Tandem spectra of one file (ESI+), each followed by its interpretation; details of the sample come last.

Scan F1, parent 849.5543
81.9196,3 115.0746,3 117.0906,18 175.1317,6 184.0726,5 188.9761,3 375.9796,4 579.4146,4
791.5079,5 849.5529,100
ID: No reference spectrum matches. No confident formula. Small ions: 117.0906 C6H13O2+, 115.0746 C6H11O2+. Retention time: 9.5 min.

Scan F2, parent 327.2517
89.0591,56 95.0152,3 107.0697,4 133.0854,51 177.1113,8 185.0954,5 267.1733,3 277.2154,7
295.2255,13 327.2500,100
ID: Best ion formula, uncertain: C17H36NaO4+. Retention time: 9.9 min.
Assigned peaks: m/z 107.0697 C4H11O3+; m/z 327.2500 precursor

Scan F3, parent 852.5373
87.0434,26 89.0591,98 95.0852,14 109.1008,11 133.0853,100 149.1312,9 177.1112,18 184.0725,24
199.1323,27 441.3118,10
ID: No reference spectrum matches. No confident formula. Small ions: 109.1008 C8H13+, 95.0852 C7H11+, 89.0591 C4H9O2+, 87.0434 C4H7O2+. Often a marker: 89.0591 (polyethylene glycol unit); isomers are possible. Retention time: 11.0 min.

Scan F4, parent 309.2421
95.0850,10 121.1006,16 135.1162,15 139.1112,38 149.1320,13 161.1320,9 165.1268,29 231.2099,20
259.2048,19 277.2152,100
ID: Tentatively the lipid FA 18:3;O methyl ester (C19H32O3, [M+H]+). Retention time: 10.4 min.
Assigned peaks: m/z 95.0850 C7H11+; m/z 121.1006 C9H13+; m/z 135.1162 C10H15+; m/z 139.1112 C9H15O+; m/z 149.1320 C11H17+; m/z 161.1320 C12H17+; m/z 165.1268 C11H17O+; m/z 231.2099 C17H27+ (loss of C2H6O3); m/z 259.2048 C18H27O+ (loss of CH6O2); m/z 277.2152 C18H29O2+ (loss of CH4O)

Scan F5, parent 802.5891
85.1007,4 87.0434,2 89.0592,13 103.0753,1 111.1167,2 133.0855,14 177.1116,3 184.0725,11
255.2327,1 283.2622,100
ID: Likely CCCCCCCCCCCCCCCC(=O)OCCOCCOCCOCCOCCOCCOCCOCCOCCOCCOCCOCCO or a close isomer (C40H80O14, [M+NH4]+). Likely class: Fatty Acyls. Retention time: 10.8 min.
Ranked candidates for C40H80O14 [M+NH4]+: CCCCCCCCCCCCCCCC(=O)OCCOCCOCCOCCOCCOCCOCCOCCOCCOCCOCCOCCO 0.71; not listed 0.29
Assigned peaks: m/z 85.1007 C6H13+; m/z 89.0592 C4H9O2+; m/z 184.0725 C9H12O4+•; m/z 283.2622 C18H35O2+

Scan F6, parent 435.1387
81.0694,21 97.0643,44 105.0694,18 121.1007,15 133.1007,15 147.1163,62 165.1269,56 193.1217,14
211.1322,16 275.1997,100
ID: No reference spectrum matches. Formula candidates: C20H28BrN4O2+, score 0.11. Small ions: 165.1269 C11H17O+, 147.1163 C11H15+, 121.1007 C9H13+, 105.0694 C8H9+, 97.0643 C6H9O+, 81.0694 C6H9+. Retention time: 10.5 min.

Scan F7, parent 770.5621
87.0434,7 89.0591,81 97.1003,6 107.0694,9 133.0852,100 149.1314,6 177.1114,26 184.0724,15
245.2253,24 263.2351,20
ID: Best ion formula, uncertain: C39H80NO13+. Retention time: 10.3 min.
Assigned peaks: m/z 87.0434 C4H7O2+; m/z 89.0591 C4H9O2+; m/z 97.1003 C7H13+; m/z 107.0694 C4H11O3+; m/z 149.1314 C11H17+; m/z 177.1114 C8H17O4+; m/z 184.0724 C9H12O4+•; m/z 245.2253 C18H29+; m/z 263.2351 C18H31O+

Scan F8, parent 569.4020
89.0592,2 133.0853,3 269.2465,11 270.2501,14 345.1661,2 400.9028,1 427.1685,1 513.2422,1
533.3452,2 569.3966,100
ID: Best ion formula, uncertain: C28H53N6O6+. The call may need more than this one scan. Retention time: 10.5 min.

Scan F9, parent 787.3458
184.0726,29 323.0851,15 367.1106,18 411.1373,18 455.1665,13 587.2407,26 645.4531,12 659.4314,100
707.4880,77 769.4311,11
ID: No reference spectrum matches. No confident formula. Retention time: 9.9 min.

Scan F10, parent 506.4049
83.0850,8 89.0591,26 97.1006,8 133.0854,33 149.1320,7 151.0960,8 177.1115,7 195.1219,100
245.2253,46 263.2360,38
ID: Best ion formula, uncertain: C27H56NO7+. Another ion of the same compound would help confirm this. Retention time: 10.4 min.
Assigned peaks: m/z 83.0850 C6H11+; m/z 97.1006 C7H13+; m/z 149.1320 C11H17+; m/z 151.0960 C6H15O4+; m/z 195.1219 C8H19O5+; m/z 245.2253 C18H29+; m/z 263.2360 C18H31O+

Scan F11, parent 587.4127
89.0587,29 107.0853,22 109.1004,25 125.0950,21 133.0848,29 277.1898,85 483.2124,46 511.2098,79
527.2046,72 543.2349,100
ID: Composition C30H60NaO9+; not identified further. Another ion of the same compound would help confirm this. Retention time: 10.8 min.

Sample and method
Source given for the study: environmental samples
MS platform: LTQ Orbitrap Elite
Material: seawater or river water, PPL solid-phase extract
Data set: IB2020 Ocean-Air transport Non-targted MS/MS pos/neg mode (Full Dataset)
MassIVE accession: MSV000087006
